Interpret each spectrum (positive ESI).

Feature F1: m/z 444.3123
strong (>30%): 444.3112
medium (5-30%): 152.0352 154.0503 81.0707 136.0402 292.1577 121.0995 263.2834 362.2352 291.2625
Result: Best ion formula, uncertain: C27H42NO4+. Confidence 0.60. Retention 460 s.
Assigned peaks: m/z 81.0707 C6H9+ | m/z 136.0402 C7H6NO2+ | m/z 152.0352 C7H6NO3+ | m/z 154.0503 C7H8NO3+ | m/z 362.2352 C21H32NO4+ (C6H10 lost) | m/z 444.3112 C27H42NO4+ precursor

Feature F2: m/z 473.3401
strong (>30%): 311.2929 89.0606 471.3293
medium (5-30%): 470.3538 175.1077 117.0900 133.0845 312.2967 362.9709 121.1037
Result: Best ion formula, uncertain: C28H45N2O4+. This scan alone may not settle the call. Retention 475 s.

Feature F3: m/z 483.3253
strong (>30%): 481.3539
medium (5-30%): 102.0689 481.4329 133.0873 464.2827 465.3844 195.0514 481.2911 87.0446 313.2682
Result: Best ion formula, uncertain: C26H47N2O4S+. This ion alone may not settle the call. Much of the strong signal is not assigned to this ion. Retention 467 s.

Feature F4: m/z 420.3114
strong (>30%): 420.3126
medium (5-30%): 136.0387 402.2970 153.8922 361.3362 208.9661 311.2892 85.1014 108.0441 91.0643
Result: Best ion formula, uncertain: C25H42NO4+. Retention 478 s.

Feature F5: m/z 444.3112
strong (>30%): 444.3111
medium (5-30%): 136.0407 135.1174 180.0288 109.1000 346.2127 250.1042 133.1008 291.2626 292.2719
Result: Best ion formula, uncertain: C27H42NO4+. Retention 461 s.

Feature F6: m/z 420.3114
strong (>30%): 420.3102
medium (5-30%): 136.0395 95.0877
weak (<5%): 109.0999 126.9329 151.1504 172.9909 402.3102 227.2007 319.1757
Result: Best ion formula, uncertain: C25H42NO4+. Retention 477 s.

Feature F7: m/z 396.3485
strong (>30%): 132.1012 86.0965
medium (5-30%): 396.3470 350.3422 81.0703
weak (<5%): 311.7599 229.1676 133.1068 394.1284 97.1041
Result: The ion is C24H46NO3+. This scan alone may not settle the call. Retention 461 s.

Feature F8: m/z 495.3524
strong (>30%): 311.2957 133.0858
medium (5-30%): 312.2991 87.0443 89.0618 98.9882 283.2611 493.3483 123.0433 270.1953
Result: Fragments with one fitting formula: 87.0443 C4H7O2+. Retention 473 s.

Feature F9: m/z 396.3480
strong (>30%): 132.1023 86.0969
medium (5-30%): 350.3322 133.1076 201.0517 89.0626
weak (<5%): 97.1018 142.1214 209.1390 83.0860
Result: C24H46NO3+; most likely C24H45NO3 as [M+H]+. No structure assigned. Likely class: Carboxylic acids and derivatives. Confidence 0.95. Retention 461 s.
Assigned peaks: m/z 86.0969 C5H12N+ | m/z 97.1018 C7H13+ | m/z 132.1023 C6H14NO2+

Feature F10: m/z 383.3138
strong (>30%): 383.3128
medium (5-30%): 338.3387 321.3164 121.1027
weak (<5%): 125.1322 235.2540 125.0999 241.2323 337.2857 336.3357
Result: The ion is C21H44NaO4+. This ion alone may not settle the call. Retention 460 s.

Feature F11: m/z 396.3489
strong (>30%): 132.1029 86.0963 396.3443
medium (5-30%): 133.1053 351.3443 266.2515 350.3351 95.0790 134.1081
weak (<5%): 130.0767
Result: Tentatively the lipid FA 18:1 amide of leucine (C24H45NO3, [M+H]+). This scan alone may not settle the call. Confidence 0.68. Retention 460 s.
Assigned peaks: m/z 86.0963 C5H12N+ | m/z 132.1029 C6H14NO2+ | m/z 396.3443 C24H46NO3+ precursor

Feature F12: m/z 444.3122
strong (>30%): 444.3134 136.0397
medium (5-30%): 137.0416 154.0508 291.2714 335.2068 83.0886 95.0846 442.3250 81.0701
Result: Best ion formula, uncertain: C27H42NO4+. The call may need more than this one scan. Retention 459 s.

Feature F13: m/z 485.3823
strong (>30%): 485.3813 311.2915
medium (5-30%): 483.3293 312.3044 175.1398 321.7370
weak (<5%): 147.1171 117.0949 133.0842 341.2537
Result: Fragments with one fitting formula: 147.1171 C11H15+. Retention 478 s.

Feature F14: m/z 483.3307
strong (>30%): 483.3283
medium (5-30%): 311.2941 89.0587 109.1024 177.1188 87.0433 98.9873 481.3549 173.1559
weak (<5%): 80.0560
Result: Best ion formula, uncertain: C25H48NaO7+. This ion alone may not settle the call. Retention 479 s.

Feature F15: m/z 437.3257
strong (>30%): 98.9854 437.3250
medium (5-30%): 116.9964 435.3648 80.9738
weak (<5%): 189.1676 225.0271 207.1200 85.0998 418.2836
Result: Best ion formula, uncertain: C24H46NaO5+. This ion alone may not settle the call. Confidence 0.68. Retention 464 s.

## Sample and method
Species: Homo sapiens
Acquired on: maXis
Preparation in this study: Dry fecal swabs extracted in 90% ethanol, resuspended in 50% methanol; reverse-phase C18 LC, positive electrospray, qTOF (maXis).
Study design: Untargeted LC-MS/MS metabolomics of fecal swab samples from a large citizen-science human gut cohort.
Material: feces
Clinical group: unhealthy (not otherwise specified)
Extract: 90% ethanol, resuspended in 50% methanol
Project: AmericanGut3K dataset
Keywords: Fecal
